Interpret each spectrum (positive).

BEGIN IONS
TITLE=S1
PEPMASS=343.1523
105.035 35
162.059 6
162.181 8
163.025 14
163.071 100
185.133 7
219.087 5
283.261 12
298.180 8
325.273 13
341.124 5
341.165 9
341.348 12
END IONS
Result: [M+H]+ of C20H22O5; best candidate, uncertain: Di(propylene glycol) dibenzoate, CC(COCC(C)OC(=O)c1ccccc1)OC(=O)c1ccccc1. Some main peaks are unassigned, so the spectrum may be mixed. RT 538 s.

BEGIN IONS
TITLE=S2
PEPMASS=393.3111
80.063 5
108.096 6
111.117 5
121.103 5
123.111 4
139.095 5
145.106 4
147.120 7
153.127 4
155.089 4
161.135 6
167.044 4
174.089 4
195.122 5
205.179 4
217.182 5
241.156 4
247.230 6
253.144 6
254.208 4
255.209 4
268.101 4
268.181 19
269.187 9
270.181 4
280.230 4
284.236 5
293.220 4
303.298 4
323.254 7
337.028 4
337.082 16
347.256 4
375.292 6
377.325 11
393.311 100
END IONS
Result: Tentative composition C28H41O+. A better scan would help confirm this. RT 542 s.

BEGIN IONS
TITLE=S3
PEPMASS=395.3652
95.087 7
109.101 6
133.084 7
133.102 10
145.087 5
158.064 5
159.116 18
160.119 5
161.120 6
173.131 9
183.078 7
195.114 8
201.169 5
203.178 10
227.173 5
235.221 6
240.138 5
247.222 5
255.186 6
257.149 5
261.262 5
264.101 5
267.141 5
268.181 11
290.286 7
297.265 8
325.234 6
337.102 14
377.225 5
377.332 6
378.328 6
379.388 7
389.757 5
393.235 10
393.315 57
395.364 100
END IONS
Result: Tentative composition C29H47+. A better scan would help confirm this. RT 543 s.

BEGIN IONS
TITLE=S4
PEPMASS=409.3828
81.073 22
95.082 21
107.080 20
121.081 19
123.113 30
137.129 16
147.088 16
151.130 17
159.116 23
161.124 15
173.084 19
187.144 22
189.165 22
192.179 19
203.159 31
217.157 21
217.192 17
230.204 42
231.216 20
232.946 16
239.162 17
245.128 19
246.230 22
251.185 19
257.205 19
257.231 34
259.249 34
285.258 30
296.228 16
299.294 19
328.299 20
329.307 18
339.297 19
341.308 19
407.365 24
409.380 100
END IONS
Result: Tentative composition C30H49+. This ion alone may not settle the call. Some main peaks are unassigned, so the spectrum may be mixed. RT 548 s.

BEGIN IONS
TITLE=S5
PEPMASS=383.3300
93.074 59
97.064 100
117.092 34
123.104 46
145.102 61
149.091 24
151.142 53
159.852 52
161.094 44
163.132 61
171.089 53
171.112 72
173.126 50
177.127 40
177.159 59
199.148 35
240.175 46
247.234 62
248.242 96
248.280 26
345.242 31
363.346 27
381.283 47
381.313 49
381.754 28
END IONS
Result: By mass alone: 163.132 C8H19O3+, 145.102 C11H13+. No confident formula. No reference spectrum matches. RT 550 s.

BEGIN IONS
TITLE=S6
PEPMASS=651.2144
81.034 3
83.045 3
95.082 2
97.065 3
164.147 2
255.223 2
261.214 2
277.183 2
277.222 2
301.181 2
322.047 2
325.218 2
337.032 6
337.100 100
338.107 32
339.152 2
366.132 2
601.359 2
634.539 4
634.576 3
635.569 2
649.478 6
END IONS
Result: Tentative composition C36H36NaO10+. RT 558 s.

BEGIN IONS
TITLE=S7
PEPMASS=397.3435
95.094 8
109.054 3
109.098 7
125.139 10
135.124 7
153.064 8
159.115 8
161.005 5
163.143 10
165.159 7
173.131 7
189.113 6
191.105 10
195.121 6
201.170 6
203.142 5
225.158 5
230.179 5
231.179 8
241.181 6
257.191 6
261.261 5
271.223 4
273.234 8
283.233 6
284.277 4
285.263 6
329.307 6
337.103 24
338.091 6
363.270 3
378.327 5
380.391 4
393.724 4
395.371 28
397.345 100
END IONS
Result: Tentative composition C28H45O+. A better scan would help confirm this. RT 563 s.

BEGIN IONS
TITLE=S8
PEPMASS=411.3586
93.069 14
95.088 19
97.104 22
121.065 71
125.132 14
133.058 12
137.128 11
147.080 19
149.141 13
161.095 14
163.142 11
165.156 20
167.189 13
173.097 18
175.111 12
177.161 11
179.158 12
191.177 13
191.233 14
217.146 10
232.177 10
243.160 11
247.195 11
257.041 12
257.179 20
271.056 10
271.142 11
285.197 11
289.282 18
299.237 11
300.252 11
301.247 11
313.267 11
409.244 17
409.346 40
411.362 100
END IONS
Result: Tentative composition C29H47O+. A better scan would help confirm this. Some main peaks are unassigned, so the spectrum may be mixed. RT 566 s.

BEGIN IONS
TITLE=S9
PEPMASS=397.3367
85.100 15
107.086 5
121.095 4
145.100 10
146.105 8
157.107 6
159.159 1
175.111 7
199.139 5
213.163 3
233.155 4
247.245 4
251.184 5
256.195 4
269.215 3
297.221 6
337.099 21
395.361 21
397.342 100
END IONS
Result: By mass alone: 159.159 C7H19N4+, 121.095 C4H13N2O2+, 107.086 C8H11+, 85.100 C6H13+. No confident formula. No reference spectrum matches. RT 568 s.

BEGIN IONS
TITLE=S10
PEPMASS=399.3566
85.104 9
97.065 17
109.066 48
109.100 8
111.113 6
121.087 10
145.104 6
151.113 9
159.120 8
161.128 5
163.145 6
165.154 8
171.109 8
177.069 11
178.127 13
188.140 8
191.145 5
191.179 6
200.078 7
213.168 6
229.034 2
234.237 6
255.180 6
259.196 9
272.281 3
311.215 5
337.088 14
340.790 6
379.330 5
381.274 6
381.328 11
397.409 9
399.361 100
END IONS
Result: Tentative composition C28H47O+. The call may need more than this one scan. RT 574 s.

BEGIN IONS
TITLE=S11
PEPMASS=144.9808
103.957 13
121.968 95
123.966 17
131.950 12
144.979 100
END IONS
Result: Likely inorganic or metal-containing ion. RT 592 s.

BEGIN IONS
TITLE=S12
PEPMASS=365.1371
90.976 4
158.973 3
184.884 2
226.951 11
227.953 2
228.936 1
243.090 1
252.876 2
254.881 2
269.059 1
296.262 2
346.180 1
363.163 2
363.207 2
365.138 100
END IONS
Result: Tentative composition C20H22NaO5+. This ion alone may not settle the call. RT 596 s.

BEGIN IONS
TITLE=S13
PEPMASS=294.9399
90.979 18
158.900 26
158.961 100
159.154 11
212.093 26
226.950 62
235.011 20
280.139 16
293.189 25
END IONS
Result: Probably not a sample metabolite as such: salt cluster ion, C4H4O8Na5+. A better scan would help confirm this. RT 597 s.

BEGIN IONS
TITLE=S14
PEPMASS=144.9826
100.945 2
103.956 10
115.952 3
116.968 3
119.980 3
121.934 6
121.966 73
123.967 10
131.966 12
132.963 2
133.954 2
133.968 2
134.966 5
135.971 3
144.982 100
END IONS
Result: Likely inorganic or metal-containing ion. RT 597 s.

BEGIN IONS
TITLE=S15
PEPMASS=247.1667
107.063 4
124.088 100 C6H10N3+
125.092 17
148.085 3
165.117 3
189.114 6 C10H13N4+
206.142 7 C10H16N5+
230.142 3
247.167 82 C12H19N6+ (precursor)
END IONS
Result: Tentative composition C12H19N6+. A better scan would help confirm this. RT 597 s.

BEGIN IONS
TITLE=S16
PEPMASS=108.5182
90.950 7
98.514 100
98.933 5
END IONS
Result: Likely inorganic or metal-containing ion. A better scan would help confirm this. RT 598 s.

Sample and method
Source given for the study: environmental samples
MS platform: maXis
Setting: temperate forest facility
Material: soil swab near human cadaver
Method: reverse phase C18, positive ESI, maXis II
Treatment: cadaver decomposition
Data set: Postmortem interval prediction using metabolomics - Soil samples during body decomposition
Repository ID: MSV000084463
